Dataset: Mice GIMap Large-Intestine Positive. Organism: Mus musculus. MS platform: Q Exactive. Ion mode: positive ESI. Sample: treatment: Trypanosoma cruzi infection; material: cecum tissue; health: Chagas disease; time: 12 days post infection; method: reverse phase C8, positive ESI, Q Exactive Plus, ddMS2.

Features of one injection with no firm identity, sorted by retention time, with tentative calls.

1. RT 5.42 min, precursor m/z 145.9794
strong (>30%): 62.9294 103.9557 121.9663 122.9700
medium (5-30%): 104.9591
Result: Likely inorganic or metal-containing ion.

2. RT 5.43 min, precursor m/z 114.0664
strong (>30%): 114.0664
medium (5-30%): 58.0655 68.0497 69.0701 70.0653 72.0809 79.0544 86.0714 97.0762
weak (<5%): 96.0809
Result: Likely formula C4H7N3O ([M+H]+, ion C4H8N3O+).

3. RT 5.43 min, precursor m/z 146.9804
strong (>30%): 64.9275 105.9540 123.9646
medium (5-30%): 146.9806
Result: Likely inorganic or metal-containing ion.

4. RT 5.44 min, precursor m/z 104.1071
strong (>30%): 60.0811 [C3H10N+] 104.1072 [C5H14NO+ (precursor)]
medium (5-30%): 58.0655 [C3H8N+] 62.9294
Result: [M]+ of C5H14NO; best candidate, uncertain: Choline, C[N+](C)(C)CCO. Class: Organonitrogen compounds.
Possible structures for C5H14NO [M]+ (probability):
Choline, C[N+](C)(C)CCO (66%)
not listed (34%)

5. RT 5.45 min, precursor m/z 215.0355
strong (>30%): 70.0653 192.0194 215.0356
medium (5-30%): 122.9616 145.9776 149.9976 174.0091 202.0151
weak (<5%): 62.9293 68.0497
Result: Reads as iron adduct ion (FeC6H13N3O2+).

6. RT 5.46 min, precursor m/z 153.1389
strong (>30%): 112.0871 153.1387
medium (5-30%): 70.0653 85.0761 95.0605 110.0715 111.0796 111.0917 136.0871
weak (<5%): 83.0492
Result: The ion is C9H17N2+.

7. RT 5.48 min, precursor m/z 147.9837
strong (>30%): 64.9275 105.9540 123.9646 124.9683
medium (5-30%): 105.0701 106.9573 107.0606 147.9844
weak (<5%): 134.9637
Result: Likely inorganic or metal-containing ion.

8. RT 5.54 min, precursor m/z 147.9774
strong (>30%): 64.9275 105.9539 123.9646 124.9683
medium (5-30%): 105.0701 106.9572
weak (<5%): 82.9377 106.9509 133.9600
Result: Likely inorganic or metal-containing ion.

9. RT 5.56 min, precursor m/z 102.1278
strong (>30%): 102.1279 [C6H16N+ (precursor)]
medium (5-30%): 56.0499 58.0655 [C3H8N+] 74.0965 [C4H12N+]
weak (<5%): 57.0703 [C4H9+] 59.0607 59.0733 60.0640 72.0809 [C4H10N+] 85.0285
Result: Likely Triethylamine, CCN(CC)CC (C6H15N, [M+H]+). Class: Organonitrogen compounds.
Possible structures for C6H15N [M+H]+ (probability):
Triethylamine, CCN(CC)CC (75%)
not listed (25%)

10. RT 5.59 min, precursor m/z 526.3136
strong (>30%): 88.0394 [C3H6NO2+] 98.9843 [H4O4P+] 106.0500 [C3H8NO3+] 341.3052 [C21H41O3+]
medium (5-30%): 57.0703 [C4H9+] 60.0447 [C2H6NO+] 71.0857 [C5H11+] 95.0856 [C7H11+] 155.0105 [C3H8O5P+] 421.2713 [C21H42O6P+]
Result: Tentatively the lipid LPS 18:0 (C24H48NO9P, [M+H]+).

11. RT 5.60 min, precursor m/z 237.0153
strong (>30%): 61.0110 [C2H5S+] 152.0166 [C7H6NOS+] 177.0119 [C8H5N2OS+] 237.0156 [C10H9N2OS2+ (precursor)]
medium (5-30%): 86.0060 [C3H4NS+] 191.0275 [C9H7N2OS+]
weak (<5%): 164.0169 193.9728
Result: [M+H]+ of C10H8N2OS2; best candidate, uncertain: 2-(4,5-dihydro-1,3-thiazol-2-yl)-1,3-benzothiazol-6-ol, Oc1ccc2nc(C3=NCCS3)sc2c1.
Possible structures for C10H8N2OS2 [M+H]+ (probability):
2-(4,5-dihydro-1,3-thiazol-2-yl)-1,3-benzothiazol-6-ol, Oc1ccc2nc(C3=NCCS3)sc2c1 (54%)
not listed (46%)

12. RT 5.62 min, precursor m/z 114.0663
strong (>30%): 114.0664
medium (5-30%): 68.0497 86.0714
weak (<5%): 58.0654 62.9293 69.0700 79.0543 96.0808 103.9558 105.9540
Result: Likely formula C4H7N3O ([M+H]+, ion C4H8N3O+).

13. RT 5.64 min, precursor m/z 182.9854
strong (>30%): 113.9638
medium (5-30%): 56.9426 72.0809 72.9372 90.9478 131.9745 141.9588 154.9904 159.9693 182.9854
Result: Likely inorganic or metal-containing ion.

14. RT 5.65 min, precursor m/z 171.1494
strong (>30%): 72.0445 [C3H6NO+] 84.0445 [C4H6NO+] 89.0710 [C3H9N2O+] 100.1122 [C6H14N+] 130.0501 171.1494 [C9H19N2O+ (precursor)]
medium (5-30%): 55.0546 [C4H7+] 72.0810 [C4H10N+] 83.0856 [C6H11+]
weak (<5%): 86.0965
Result: Likely formula C9H18N2O ([M+H]+, ion C9H19N2O+).

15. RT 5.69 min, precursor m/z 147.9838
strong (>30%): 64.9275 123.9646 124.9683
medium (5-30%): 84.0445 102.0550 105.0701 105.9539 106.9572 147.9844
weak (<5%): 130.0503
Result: Likely inorganic or metal-containing ion.

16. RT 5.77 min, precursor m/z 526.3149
strong (>30%): 88.0394 [C3H6NO2+] 98.9843 [H4O4P+] 106.0500 [C3H8NO3+] 341.3054 [C21H41O3+]
medium (5-30%): 57.0703 [C4H9+] 60.0448 [C2H6NO+] 71.0857 [C5H11+] 95.0857 [C7H11+] 155.0106 [C3H8O5P+] 421.2717 [C21H42O6P+]
Result: Tentatively the lipid LPS 18:0 (C24H48NO9P, [M+H]+).

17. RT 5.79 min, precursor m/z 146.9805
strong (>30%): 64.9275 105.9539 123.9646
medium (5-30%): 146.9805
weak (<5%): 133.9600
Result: Likely inorganic or metal-containing ion.

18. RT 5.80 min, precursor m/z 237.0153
strong (>30%): 61.0110 [C2H5S+] 152.0167 [C7H6NOS+] 177.0120 [C8H5N2OS+] 237.0156 [C10H9N2OS2+ (precursor)]
medium (5-30%): 86.0060 [C3H4NS+] 115.9643 191.0277 [C9H7N2OS+] 193.9733
weak (<5%): 164.0166 [C8H6NOS+]
Result: [M+H]+ of C10H8N2OS2; best candidate, uncertain: 2-(4,5-dihydro-1,3-thiazol-2-yl)-1,3-benzothiazol-6-ol, Oc1ccc2nc(C3=NCCS3)sc2c1. Class: Benzothiazoles.
Possible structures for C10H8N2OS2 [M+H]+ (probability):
2-(4,5-dihydro-1,3-thiazol-2-yl)-1,3-benzothiazol-6-ol, Oc1ccc2nc(C3=NCCS3)sc2c1 (53%)
not listed (47%)

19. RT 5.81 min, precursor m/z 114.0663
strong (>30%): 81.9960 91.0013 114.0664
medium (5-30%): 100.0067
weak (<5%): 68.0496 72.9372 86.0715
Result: The ion is C4H8N3O+. This scan alone may not settle the call. Some main peaks are unassigned, so the spectrum may be mixed.

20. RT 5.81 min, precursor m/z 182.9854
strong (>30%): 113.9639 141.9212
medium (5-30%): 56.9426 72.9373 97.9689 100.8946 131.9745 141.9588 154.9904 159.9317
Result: Likely inorganic or metal-containing ion.

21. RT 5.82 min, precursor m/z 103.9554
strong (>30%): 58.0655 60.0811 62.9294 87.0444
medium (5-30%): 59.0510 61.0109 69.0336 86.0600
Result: Unassigned.

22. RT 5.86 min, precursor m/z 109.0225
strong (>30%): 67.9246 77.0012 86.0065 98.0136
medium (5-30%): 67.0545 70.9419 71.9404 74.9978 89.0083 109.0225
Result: Unknown.

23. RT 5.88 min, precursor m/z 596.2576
strong (>30%): 126.0222 [C2H8NO3S+] 337.2531 [C24H33O+] 462.2679
medium (5-30%): 95.0857 [C7H11+] 157.1014 [C12H13+] 208.0646 [C7H14NO4S+] 209.1333 [C16H17+] 227.1435 [C16H19O+] 319.2422 [C24H31+] 480.2764
Result: Ion formula probably C26H46NO10S2+. Class: Steroids and steroid derivatives.

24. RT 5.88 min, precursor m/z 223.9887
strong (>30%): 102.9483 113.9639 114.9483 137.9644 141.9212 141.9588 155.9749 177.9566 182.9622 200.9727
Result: Likely inorganic or metal-containing ion.

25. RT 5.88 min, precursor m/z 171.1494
strong (>30%): 72.0445 [C3H6NO+] 84.0445 [C4H6NO+] 89.0710 [C3H9N2O+] 130.0501 171.1494 [C9H19N2O+ (precursor)]
medium (5-30%): 55.0546 [C4H7+] 72.0809 [C4H10N+] 83.0856 [C6H11+] 86.0965 [C5H12N+] 88.9527
Result: Likely formula C9H18N2O ([M+H]+, ion C9H19N2O+).

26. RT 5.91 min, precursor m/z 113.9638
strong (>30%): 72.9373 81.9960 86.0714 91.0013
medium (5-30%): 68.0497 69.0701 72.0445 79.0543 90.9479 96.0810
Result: Reads as iron adduct ion (FeC2H4NO+).

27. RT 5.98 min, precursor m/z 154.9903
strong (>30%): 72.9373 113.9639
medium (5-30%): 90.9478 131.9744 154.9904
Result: Likely inorganic or metal-containing ion.

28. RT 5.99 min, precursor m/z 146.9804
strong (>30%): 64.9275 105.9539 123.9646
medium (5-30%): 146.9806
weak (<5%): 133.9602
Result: Likely inorganic or metal-containing ion.

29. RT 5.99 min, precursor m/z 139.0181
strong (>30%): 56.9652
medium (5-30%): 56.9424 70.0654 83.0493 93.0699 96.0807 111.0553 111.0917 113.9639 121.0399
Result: Reads as calcium adduct ion (CaC4H7N2O+). This scan alone may not settle the call.

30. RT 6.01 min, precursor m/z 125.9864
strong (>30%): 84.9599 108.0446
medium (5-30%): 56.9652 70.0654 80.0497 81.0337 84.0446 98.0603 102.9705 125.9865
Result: Reads as calcium adduct ion (CaC3H4NO2+).
